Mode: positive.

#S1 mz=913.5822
283.0193;100 <C6H13NaO9P+>
653.5451;11
341.3051;9 <C21H41O3+>
631.5592;8
733.0463;7
194.7881;7
468.5615;6
117.8502;6
Call: Likely the lipid PI 38:2 (C47H87O13P, [M+Na]+). This ion alone may not settle the call.

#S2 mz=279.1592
149.0235;100 <C8H5O3+ (loss of C8H18O)>
57.0702;4 <C4H9+>
Call: [M+H]+ of C16H22O4; a weak lead is Dibutyl phthalate, CCCCOC(=O)c1ccccc1C(=O)OCCCC or something close to it. Class: Benzene and substituted derivatives.
Chance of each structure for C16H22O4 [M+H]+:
- Dibutyl phthalate, CCCCOC(=O)c1ccccc1C(=O)OCCCC, p=0.41
- Octyl hydrogen phthalate, CCCCCCCCOC(=O)c1ccccc1C(=O)O, p=0.08
- Butyl isobutyl phthalate, CCCCOC(=O)c1ccccc1C(=O)OCC(C)C, p=0.06
- Diisobutyl phthalate, CC(C)COC(=O)c1ccccc1C(=O)OCC(C)C, p=0.04
- not listed, p=0.41

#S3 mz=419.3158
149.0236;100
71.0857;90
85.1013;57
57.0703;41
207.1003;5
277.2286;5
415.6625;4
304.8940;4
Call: Ranked ion formulas (unconfirmed): C26H43O4+ (score 0.86, explains 76%). If C26H43O4+: assigned ions: 149.0236 C8H5O3+, 85.1013 C6H13+, 71.0857 C5H11+, 57.0703 C4H9+. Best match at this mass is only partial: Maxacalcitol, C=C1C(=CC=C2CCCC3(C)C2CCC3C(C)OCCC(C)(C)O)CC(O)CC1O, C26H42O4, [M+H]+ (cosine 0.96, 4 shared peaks).

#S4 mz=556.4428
89.0598;100 <C4H9O2+>
133.0860;99 <C6H13O3+>
371.2284;57 <C16H35O9+ (loss of C12H27N)>
177.1132;47 <C8H17O4+>
378.7159;10
Call: [M+NH4]+ of C28H58O9; probably Octaethylene glycol monododecyl ether, CCCCCCCCCCCCOCCOCCOCCOCCOCCOCCOCCOCCO or a near isomer. Class: Organooxygen compounds.
Chance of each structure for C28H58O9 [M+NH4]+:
- Octaethylene glycol monododecyl ether, CCCCCCCCCCCCOCCOCCOCCOCCOCCOCCOCCOCCO, p=0.75
- not listed, p=0.25

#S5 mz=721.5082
184.0735;100 <C5H15NO4P+>
59.0608;77 <C2H7N2+>
580.5278;28
185.0770;14
579.5278;7 <C39H67N2O+ (loss of C5H3O3P)>
578.5225;5
Call: Ion formula probably C44H70N2O4P+. This ion alone may not settle the call.

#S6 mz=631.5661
631.5659;100 <precursor>
81.0701;30 <C6H9+>
341.3031;14
95.0857;12 <C7H11+>
109.1009;10 <C8H13+>
71.0855;8 <C5H11+>
87.9066;7
557.9421;7
430.0213;7
83.0858;7 <C6H11+>
Call: Ion formula probably C41H75O4+.

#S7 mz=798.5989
184.0735;100 <C5H15NO4P+>
Call: Ion formula probably C45H85NO8P+.

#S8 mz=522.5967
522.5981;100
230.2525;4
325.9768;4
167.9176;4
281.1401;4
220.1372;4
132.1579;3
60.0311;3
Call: Ion formula probably C36H76N+.

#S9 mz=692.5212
577.5173;100
184.0736;23 <C5H15NO4P+>
174.9887;6
150.0536;6
275.0976;6
110.0658;5
158.8800;5
64.9332;4
Call: Ion formula probably C37H75NO8P+.

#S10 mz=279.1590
149.0235;100 <C8H5O3+ (loss of C8H18O)>
Call: [M+H]+ of C16H22O4; a weak lead is Dibutyl phthalate, CCCCOC(=O)c1ccccc1C(=O)OCCCC or something close to it. Class: Benzene and substituted derivatives.
Chance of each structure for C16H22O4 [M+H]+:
- Dibutyl phthalate, CCCCOC(=O)c1ccccc1C(=O)OCCCC, p=0.41
- Octyl hydrogen phthalate, CCCCCCCCOC(=O)c1ccccc1C(=O)O, p=0.12
- Diisobutyl phthalate, CC(C)COC(=O)c1ccccc1C(=O)OCC(C)C, p=0.08
- Butyl isobutyl phthalate, CCCCOC(=O)c1ccccc1C(=O)OCC(C)C, p=0.06
- not listed, p=0.33

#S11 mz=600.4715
133.0862;100 <C6H13O3+>
89.0599;83 <C4H9O2+>
177.1115;53 <C8H17O4+>
415.2586;14
224.1018;11
66.0221;10
Call: [M+NH4]+ of C30H62O10; probably Polidocanol, CCCCCCCCCCCCOCCOCCOCCOCCOCCOCCOCCOCCOCCO or a near isomer. Class: Organooxygen compounds.
Chance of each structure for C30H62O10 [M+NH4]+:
- Polidocanol, CCCCCCCCCCCCOCCOCCOCCOCCOCCOCCOCCOCCOCCO, p=0.85
- not listed, p=0.15

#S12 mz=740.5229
164.0086;100 <C2H8NNaO4P+>
599.5005;47 <C37H68NaO4+ (loss of C2H8NO4P)>
697.4789;18 <C37H71NaO8P+ (loss of C2H5N)>
740.5259;17 <precursor>
577.5179;15
120.9656;15
344.9546;13
502.5174;12
225.0690;11
224.0987;11
Call: C39H76NNaO8P+; most likely C39H76NO8P as [M+Na]+. No structure assigned. A better scan would help confirm this.

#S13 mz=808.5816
625.5164;100
146.9822;86 <C2H5NaO4P+>
184.0734;52
749.5170;52
808.5749;39 <precursor>
603.5316;32 <C37H72NaO4+>
86.0966;31 <C5H12N+>
146.1541;13 <C8H20NO+>
659.0938;10
250.2663;9
Call: C44H84NNaO8P+; most likely C44H84NO8P as [M+Na]+. No structure assigned.

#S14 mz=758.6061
184.0736;100 <C5H15NO4P+>
603.5360;14 <C39H71O4+ (loss of C4H14NO3P)>
Call: Ion formula probably C43H85NO7P+.

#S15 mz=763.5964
184.0736;100 <C5H15NO4P+>
185.0772;31
102.1279;23 <C6H16N+>
186.0780;22
Call: Ion formula probably C41H84N2O8P+.

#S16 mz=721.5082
184.0736;100 <C5H15NO4P+>
59.0608;50 <C2H7N2+>
185.0772;20
186.0779;9
Call: Ion formula probably C44H70N2O4P+. This ion alone may not settle the call.

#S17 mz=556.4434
133.0864;100 <C6H13O3+>
89.0598;79 <C4H9O2+>
177.1120;49 <C8H17O4+>
371.2268;38 <C16H35O9+ (loss of C12H27N)>
424.9709;11
512.2587;10
62.9575;8
Call: [M+NH4]+ of C28H58O9; probably Octaethylene glycol monododecyl ether, CCCCCCCCCCCCOCCOCCOCCOCCOCCOCCOCCOCCO or a near isomer. Class: Organooxygen compounds.
Chance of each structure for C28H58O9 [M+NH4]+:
- Octaethylene glycol monododecyl ether, CCCCCCCCCCCCOCCOCCOCCOCCOCCOCCOCCOCCO, p=0.75
- not listed, p=0.25

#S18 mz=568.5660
568.5673;100 <precursor>
284.2954;18 <C18H38NO+>
311.2962;8 <C20H39O2+>
133.0036;4
262.2301;4 <C18H30O+•>
132.1188;3
60.9234;3
Call: Tentatively the lipid Cer 36:0;O2 (C36H73NO3, [M+H]+).

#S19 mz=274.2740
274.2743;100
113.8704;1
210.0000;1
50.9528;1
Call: Ion formula probably C16H36NO2+.

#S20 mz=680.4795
551.3279;100 <C34H48O4P+ (loss of C8H19N)>
607.3904;74 <C38H56O4P+ (loss of C4H11N)>
495.2676;63 <C30H40O4P+ (loss of C12H27N)>
663.4515;53 <C42H64O4P+ (loss of NH3)>
308.1755;18
542.0469;16
506.8047;15
341.7114;14
Call: [M+NH4]+ of C42H63O4P; best candidate, uncertain: Tris(2,4-di-tert-butylphenyl)phosphate, CC(C)(C)c1ccc(OP(=O)(Oc2ccc(C(C)(C)C)cc2C(C)(C)C)Oc2ccc(C(C)(C)C)cc2C(C)(C)C)c(C(C)(C)C)c1.
Chance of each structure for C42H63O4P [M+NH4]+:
- Tris(2,4-di-tert-butylphenyl)phosphate, CC(C)(C)c1ccc(OP(=O)(Oc2ccc(C(C)(C)C)cc2C(C)(C)C)Oc2ccc(C(C)(C)C)cc2C(C)(C)C)c(C(C)(C)C)c1, p=0.70
- tris(3,5-ditert-butylphenyl) phosphate, CC(C)(C)c1cc(OP(=O)(Oc2cc(C(C)(C)C)cc(C(C)(C)C)c2)Oc2cc(C(C)(C)C)cc(C(C)(C)C)c2)cc(C(C)(C)C)c1, p=0.04
- not listed, p=0.26

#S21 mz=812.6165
184.0735;100 <C5H15NO4P+>
Call: C46H87NO8P+; most likely C46H86NO8P as [M+H]+. No structure assigned. Class: Glycerophospholipids.

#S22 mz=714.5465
325.2735;100 <C20H37O3+>
337.2731;44 <C21H37O3+>
339.2896;26 <C21H39O3+>
525.2800;24
504.8769;23
273.9213;23
210.9263;22
230.0226;21 <C8H9NO5P+>
60.9399;16
Call: Tentatively the lipid PE 35:1 (C40H78NO8P, [M+H-H2O]+).

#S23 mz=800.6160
184.0735;100 <C5H15NO4P+>
Call: Ion formula probably C45H87NO8P+. Class: Glycerophospholipids.

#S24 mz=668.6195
283.2640;100 <C18H35O2+>
311.2949;95 <C20H39O2+>
668.6177;56 <precursor>
89.0980;6
421.1985;6
177.8826;6
130.0562;5
272.3103;5
87.9068;5
54.9050;5
Call: Ion formula probably C41H82NO5+.

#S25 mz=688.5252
89.0600;100
133.0860;79
325.2751;28 <C20H37O3+>
177.1122;26
333.3615;16
346.0034;16
Call: Ion formula probably C38H75NO7P+. A better scan would help confirm this.

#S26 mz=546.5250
262.2533;100 <C18H32N+>
280.2640;7 <C18H34NO+>
457.2152;6
321.3135;5
535.8829;5
68.9080;5
Call: Likely the lipid Cer 36:2;O2 (C36H69NO3, [M+H-H2O]+).

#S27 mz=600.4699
133.0857;100 <C6H13O3+>
89.0596;71 <C4H9O2+>
415.2542;23 <C18H39O10+ (loss of C12H27N)>
177.1124;16 <C8H17O4+>
59.0609;14
300.0582;13
480.5174;13
Call: [M+NH4]+ of C30H62O10; probably Polidocanol, CCCCCCCCCCCCOCCOCCOCCOCCOCCOCCOCCOCCOCCO or a near isomer. Class: Organooxygen compounds.
Chance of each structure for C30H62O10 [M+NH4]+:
- Polidocanol, CCCCCCCCCCCCOCCOCCOCCOCCOCCOCCOCCOCCOCCO, p=0.71
- not listed, p=0.29

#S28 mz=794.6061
184.0736;100 <C5H15NO4P+>
132.1384;14 <C7H18NO+>
653.5544;4 <C43H73O4+ (loss of C3H12NO3P)>
Call: C46H85NO7P+; most likely C46H84NO7P as [M+H]+. No structure assigned. Class: Glycerophospholipids.

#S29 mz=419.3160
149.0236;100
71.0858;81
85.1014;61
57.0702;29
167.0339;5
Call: Ranked ion formulas (unconfirmed): C26H43O4+ (score 0.89, explains 70%). Top candidate: [M+H]+ of C26H42O4. If C26H43O4+: peaks explained: 167.0339 C8H7O4+, 149.0236 C8H5O3+, 85.1014 C6H13+, 71.0858 C5H11+, 57.0702 C4H9+. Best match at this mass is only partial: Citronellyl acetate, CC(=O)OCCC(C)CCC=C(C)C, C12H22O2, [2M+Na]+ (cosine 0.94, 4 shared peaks).

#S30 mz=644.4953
89.0600;100 <C4H9O2+>
133.0859;83 <C6H13O3+>
177.1131;26 <C8H17O4+>
87.0444;15 <C4H7O2+>
251.8079;14
302.9145;14
59.0494;14 <C3H7O+>
453.0128;14
64.9748;12
Call: C32H70NO11+; most likely C32H66O11 as [M+NH4]+. No structure assigned.
Chance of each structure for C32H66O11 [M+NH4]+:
- CCCCCCCCCCCCOCCOCCOCCOCCOCCOCCOCCOCCOCCOCCO, p=0.37
- CC(C)CC(C)CC(CC(C)C)OCCOCCOCCOCCOCCOCCOCCOCCOCCOCCO, p=0.06
- CCCCCCCCCCC(C)OCCOCCOCCOCCOCCOCCOCCOCCOCCOCCO (in silico), p=0.04
- not listed, p=0.53

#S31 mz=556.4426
133.0862;100 <C6H13O3+>
89.0598;77 <C4H9O2+>
371.2275;40 <C16H35O9+ (loss of C12H27N)>
177.1124;32 <C8H17O4+>
250.9606;9
335.9518;9
118.0497;9
86.9117;8
93.9660;8
219.0069;8
Call: [M+NH4]+ of C28H58O9; probably Octaethylene glycol monododecyl ether, CCCCCCCCCCCCOCCOCCOCCOCCOCCOCCOCCOCCO or a near isomer. Class: Organooxygen compounds.
Chance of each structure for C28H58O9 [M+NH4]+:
- Octaethylene glycol monododecyl ether, CCCCCCCCCCCCOCCOCCOCCOCCOCCOCCOCCOCCO, p=0.74
- not listed, p=0.26

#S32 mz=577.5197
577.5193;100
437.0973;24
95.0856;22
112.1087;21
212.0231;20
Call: The ion is C37H69O4+. A better scan would help confirm this.

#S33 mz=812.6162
184.0736;100 <C5H15NO4P+>
Call: C46H87NO8P+; most likely C46H86NO8P as [M+H]+. No structure assigned. Class: Glycerophospholipids.

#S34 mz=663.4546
495.2663;100 <C30H40O4P+ (loss of C12H24)>
551.3293;84 <C34H48O4P+ (loss of C8H16)>
607.3920;42 <C38H56O4P+ (loss of C4H8)>
439.2037;13 <C26H32O4P+>
663.4531;9 <precursor>
Call: Likely Tris(2,4-di-tert-butylphenyl)phosphate, CC(C)(C)c1ccc(OP(=O)(Oc2ccc(C(C)(C)C)cc2C(C)(C)C)Oc2ccc(C(C)(C)C)cc2C(C)(C)C)c(C(C)(C)C)c1 (C42H63O4P, [M+H]+).
Chance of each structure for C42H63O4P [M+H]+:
- Tris(2,4-di-tert-butylphenyl)phosphate, CC(C)(C)c1ccc(OP(=O)(Oc2ccc(C(C)(C)C)cc2C(C)(C)C)Oc2ccc(C(C)(C)C)cc2C(C)(C)C)c(C(C)(C)C)c1, p=0.80
- tris(3,5-ditert-butylphenyl) phosphate, CC(C)(C)c1cc(OP(=O)(Oc2cc(C(C)(C)C)cc(C(C)(C)C)c2)Oc2cc(C(C)(C)C)cc(C(C)(C)C)c2)cc(C(C)(C)C)c1, p=0.04
- not listed, p=0.16

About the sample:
Organism or sample type: Homo sapiens
Mass spectrometer: Thermo Q Exactive Orbitrap
Strain: 22Rv1
Extract: butanol-methanol 1:1
Genotype: wild type control
Material: prostate cancer cells
This injection: condition: 22rv1_CTL; chromatography: Reversed phase; Acquity CSH C18 (100 x 2.1mm, 1.7um)
Study: THEM6-mediated lipid remodelling sustains stress resistance in cancer (Part 2)
